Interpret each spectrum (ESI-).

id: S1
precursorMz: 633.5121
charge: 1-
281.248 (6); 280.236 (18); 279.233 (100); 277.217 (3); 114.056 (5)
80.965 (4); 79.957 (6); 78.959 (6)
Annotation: Best ion formula, uncertain: C39H69O6-. Retention time: 247 s. CE 77.
Peak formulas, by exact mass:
- 279.233 C18H31O2-
- 281.248 C18H33O2-

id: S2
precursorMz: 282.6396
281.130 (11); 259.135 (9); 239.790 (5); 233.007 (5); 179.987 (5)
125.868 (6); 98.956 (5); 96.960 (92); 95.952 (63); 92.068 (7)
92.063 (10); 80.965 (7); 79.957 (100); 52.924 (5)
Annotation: Reads as inorganic or metal-containing ion. The spectrum may be mixed. Retention time: 245 s. CE 77.

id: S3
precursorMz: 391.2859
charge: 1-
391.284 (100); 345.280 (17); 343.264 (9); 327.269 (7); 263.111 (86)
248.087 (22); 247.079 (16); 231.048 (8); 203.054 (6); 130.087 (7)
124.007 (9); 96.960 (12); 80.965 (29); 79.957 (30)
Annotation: Ion formula C24H39O4-; adduct and structure open. Much of the strong signal is not assigned to this ion. Retention time: 246 s. CE 77.

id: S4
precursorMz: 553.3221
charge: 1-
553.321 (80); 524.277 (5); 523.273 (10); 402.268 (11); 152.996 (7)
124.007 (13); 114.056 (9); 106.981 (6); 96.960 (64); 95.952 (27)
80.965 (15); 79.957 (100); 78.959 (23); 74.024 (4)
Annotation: Best ion formula, uncertain: C30H49O7S-. This ion alone may not settle the call. Retention time: 243 s. CE 77.
Peak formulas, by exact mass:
- 80.965 HO3S-
- 96.960 HO4S-
- 106.981 C2H3O3S-
- 523.273 C28H43O7S-
- 553.321 C30H49O7S- (precursor)

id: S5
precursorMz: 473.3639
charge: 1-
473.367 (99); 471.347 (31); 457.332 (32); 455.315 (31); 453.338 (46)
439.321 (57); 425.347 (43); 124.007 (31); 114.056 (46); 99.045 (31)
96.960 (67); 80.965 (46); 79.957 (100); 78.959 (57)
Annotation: Low-mass fragments fit 114.056 C5H8NO2-, 99.045 C5H7O2-. Retention time: 247 s. CE 77.

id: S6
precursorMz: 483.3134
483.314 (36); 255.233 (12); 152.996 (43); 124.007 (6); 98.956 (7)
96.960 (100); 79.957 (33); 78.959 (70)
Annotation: Best ion formula, uncertain: C27H47O5S-. This ion alone may not settle the call. Retention time: 247 s. CE 77.
Peak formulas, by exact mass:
- 96.960 HO4S-
- 255.233 C16H31O2-
- 483.314 C27H47O5S- (precursor)

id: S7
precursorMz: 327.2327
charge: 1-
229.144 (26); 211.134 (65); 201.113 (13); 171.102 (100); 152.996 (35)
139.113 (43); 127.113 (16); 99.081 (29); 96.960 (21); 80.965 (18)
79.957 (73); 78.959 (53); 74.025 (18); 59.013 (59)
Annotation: Low-mass fragments fit 139.113 C9H15O-, 127.113 C8H15O-, 99.081 C6H11O-, 74.025 C2H4NO2-, 59.013 C2H3O2-. Commonly read as 74.025 (glycinate), though other structures fit. Retention time: 242 s. CE 77.

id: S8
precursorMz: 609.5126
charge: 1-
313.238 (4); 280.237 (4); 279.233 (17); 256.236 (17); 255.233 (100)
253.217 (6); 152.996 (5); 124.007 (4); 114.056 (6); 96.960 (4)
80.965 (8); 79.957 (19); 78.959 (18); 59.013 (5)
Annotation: Best ion formula, uncertain: C37H69O6-. Retention time: 239 s. CE 77.
Peak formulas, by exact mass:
- 59.013 C2H3O2-
- 253.217 C16H29O2-
- 255.233 C16H31O2-
- 279.233 C18H31O2-

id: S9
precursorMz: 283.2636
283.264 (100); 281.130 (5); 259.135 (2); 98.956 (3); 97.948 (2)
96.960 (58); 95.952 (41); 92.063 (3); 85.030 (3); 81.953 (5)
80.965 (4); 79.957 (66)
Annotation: Best ion formula, uncertain: C18H35O2-. The spectrum may be mixed. Retention time: 241 s. CE 77.

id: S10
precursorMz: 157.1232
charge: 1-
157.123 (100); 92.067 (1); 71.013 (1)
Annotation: Likely formula C9H18O2 ([M-H]-, ion C9H17O2-). A better scan would help confirm this. Retention time: 240 s. CE 77.
Peak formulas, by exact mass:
- 71.013 C3H3O2-
- 157.123 C9H17O2- (precursor)

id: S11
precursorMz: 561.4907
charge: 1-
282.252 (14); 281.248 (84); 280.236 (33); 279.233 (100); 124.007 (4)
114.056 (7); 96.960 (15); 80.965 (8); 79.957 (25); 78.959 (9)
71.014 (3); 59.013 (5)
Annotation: Best ion formula, uncertain: C36H65O4-. Class: Fatty Acyls. Retention time: 247 s. CE 77.
Peak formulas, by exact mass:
- 59.013 C2H3O2-
- 279.233 C18H31O2-
- 281.248 C18H33O2-

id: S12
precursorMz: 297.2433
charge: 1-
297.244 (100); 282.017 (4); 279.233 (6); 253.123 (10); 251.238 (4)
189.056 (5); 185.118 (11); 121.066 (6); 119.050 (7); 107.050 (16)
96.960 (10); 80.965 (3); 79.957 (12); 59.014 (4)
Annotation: Ion formula C18H33O3-; adduct and structure open. Retention time: 241 s. CE 77.

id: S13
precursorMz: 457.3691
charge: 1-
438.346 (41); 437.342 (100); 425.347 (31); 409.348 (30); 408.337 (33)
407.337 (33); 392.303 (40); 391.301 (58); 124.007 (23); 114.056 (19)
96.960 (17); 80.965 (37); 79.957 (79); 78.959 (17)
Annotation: Ion formula C30H49O3-; adduct and structure open. Retention time: 242 s. CE 77.

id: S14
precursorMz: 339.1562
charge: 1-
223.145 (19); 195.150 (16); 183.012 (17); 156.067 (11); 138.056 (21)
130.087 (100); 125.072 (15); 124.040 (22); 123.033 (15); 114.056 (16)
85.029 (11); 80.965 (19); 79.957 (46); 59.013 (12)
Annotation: Low-mass fragments fit 156.067 C7H10NO3-, 138.056 C7H8NO2-, 130.087 C6H12NO2-, 125.072 C6H9N2O-, 124.040 C6H6NO2-, 114.056 C5H8NO2-, 85.029 C4H5O2-, 59.013 C2H3O2-. Retention time: 246 s. CE 77.

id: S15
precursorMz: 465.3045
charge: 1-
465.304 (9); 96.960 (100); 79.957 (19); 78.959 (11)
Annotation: Likely cholesterol sulfate, CC(C)CCCC(C)C1CCC2C3CC=C4CC(OS(=O)(=O)O)CCC4(C)C3CCC12C or a close isomer (C27H46O4S, [M-H]-). Class: Steroids and steroid derivatives. Retention time: 243 s. CE 77.
Peak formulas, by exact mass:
- 96.960 HO4S-
- 465.304 C27H45O4S- (precursor)
Structure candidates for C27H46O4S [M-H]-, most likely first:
- cholesterol sulfate, CC(C)CCCC(C)C1CCC2C3CC=C4CC(OS(=O)(=O)O)CCC4(C)C3CCC12C 50%
- CC(CCC(C)(C)C)C1CCC2C3CC=C4CC(OS(=O)(=O)O)CCC4(C)C3CCC12C 4%
- CCC(C)CCC(C)C1CCC2C3CC=C4CC(OS(=O)(=O)O)CCC4(C)C3CCC12C (in silico) 3%
- other 43%

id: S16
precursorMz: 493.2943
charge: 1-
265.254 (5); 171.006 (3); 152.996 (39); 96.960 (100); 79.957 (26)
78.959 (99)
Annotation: Ion formula C24H46O8P-; adduct and structure open. Retention time: 243 s. CE 77.
Peak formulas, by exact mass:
- 78.959 O3P-
- 152.996 C3H6O5P-
- 265.254 C18H33O-

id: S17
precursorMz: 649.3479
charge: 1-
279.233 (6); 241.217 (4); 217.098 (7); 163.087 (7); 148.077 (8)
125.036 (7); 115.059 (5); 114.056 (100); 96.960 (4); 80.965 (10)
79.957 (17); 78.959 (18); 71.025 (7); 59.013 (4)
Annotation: Low-mass fragments fit 125.036 C5H5N2O2-, 114.056 C5H8NO2-, 71.025 C2H3N2O-. Candidate ion formulas, none certain: C27H58N2O11PS-, score 0.11. Retention time: 239 s. CE 77.

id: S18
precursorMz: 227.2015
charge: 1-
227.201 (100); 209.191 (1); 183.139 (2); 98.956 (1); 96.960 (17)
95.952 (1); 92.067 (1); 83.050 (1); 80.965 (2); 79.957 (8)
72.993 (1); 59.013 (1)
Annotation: Likely formula C14H28O2 ([M-H]-, ion C14H27O2-). Retention time: 241 s. CE 77.

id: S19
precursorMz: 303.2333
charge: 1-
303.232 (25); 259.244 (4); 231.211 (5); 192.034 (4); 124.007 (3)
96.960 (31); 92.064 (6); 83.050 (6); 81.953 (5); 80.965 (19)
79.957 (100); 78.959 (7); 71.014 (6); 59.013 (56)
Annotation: Best ion formula, uncertain: C20H31O2-. Much of the strong signal is not assigned to this ion. Retention time: 242 s. CE 77.

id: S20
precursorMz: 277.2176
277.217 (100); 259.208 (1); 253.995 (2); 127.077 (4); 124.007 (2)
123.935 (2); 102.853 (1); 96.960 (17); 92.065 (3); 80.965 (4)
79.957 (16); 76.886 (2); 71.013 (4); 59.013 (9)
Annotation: Likely formula C18H30O2 ([M-H]-, ion C18H29O2-). Retention time: 241 s. CE 77.

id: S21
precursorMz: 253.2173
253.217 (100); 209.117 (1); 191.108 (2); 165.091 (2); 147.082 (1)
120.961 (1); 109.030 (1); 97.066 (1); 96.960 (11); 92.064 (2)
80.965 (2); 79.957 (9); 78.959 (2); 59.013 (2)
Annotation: Likely formula C16H30O2 ([M-H]-, ion C16H29O2-). Retention time: 245 s. CE 77.

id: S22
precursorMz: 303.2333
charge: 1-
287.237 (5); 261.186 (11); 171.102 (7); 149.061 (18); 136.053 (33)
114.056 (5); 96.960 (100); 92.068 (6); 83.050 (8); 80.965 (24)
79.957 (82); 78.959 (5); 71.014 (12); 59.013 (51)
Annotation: Best ion formula, uncertain: C20H31O2-. Much of the strong signal is not assigned to this ion. Retention time: 242 s. CE 77.

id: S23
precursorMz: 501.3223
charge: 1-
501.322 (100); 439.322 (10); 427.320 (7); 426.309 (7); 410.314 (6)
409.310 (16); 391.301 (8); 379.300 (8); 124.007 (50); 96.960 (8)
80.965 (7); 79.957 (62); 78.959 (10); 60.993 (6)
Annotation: Ion formula C30H45O6-; adduct and structure open. Retention time: 243 s. CE 77.

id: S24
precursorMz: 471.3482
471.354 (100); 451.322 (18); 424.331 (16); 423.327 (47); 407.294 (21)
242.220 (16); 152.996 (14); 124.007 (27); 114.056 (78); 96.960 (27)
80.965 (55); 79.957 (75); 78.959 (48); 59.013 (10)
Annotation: Low-mass fragments fit 114.056 C5H8NO2-, 59.013 C2H3O2-. Retention time: 238 s. CE 77.

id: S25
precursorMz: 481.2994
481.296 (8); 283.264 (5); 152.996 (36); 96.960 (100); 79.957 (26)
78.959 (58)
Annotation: Best ion formula, uncertain: C27H45O5S-. The call may need more than this one scan. Retention time: 247 s. CE 77.
Peak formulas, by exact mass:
- 96.960 HO4S-
- 283.264 C18H35O2-
- 481.296 C27H45O5S- (precursor)
Structure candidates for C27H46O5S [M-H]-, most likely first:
- larsucosterol, CC(CCCC(C)(C)O)C1CCC2C3CC=C4CC(OS(=O)(=O)O)CCC4(C)C3CCC12C 31%
- hydroxycholesterol 3-sulfate, CC(C)C(O)CCC(C)C1CCC2C3CC=C4CC(OS(=O)(=O)O)CCC4(C)C3CCC12C 4%
- CC(C)CCCC(C)C1CCC2C3CC4OC45CC(OS(=O)(=O)O)CCC5(C)C3CCC12C 4%
- hydroxycholesterol 24-sulfate, CC(C)C(CCC(C)C1CCC2C3CC=C4CC(O)CCC4(C)C3CCC12C)OS(=O)(=O)O 3%
- other 58%

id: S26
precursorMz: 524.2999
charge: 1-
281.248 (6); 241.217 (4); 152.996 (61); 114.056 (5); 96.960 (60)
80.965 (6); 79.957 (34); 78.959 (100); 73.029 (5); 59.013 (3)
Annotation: Tentatively the lipid LPS 18:0 (C24H48NO9P, [M-H]-). Retention time: 243 s. CE 77.
Peak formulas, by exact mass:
- 73.029 C3H5O2-
- 78.959 O3P-
- 114.056 C5H8NO2-
- 152.996 C3H6O5P-
- 241.217 C15H29O2-
- 281.248 C18H33O2-

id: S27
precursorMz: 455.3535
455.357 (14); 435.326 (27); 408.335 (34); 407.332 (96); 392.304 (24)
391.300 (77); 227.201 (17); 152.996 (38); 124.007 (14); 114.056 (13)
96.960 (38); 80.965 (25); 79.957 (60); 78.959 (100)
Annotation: Ion formula C30H47O3-; adduct and structure open. Much of the strong signal is not assigned to this ion. Retention time: 238 s. CE 77.

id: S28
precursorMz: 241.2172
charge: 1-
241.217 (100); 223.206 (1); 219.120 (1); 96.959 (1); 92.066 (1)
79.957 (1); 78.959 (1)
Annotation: Best ion formula, uncertain: C15H29O2-. Retention time: 245 s. CE 77.

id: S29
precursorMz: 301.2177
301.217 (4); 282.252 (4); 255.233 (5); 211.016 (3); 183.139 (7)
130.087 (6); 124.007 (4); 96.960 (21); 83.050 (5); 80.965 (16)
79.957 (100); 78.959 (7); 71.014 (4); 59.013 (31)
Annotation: Best ion formula, uncertain: C20H29O2-. Much of the strong signal is not assigned to this ion. Retention time: 246 s. CE 77.

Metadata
Study organism: Mus musculus
Acquired on: Thermo Q Exactive Orbitrap
Sample: material: Feces; chromatography: HILIC; Merck SeQuant ZIC-pHILIC (150 x 2.1mm,5um)
Dataset: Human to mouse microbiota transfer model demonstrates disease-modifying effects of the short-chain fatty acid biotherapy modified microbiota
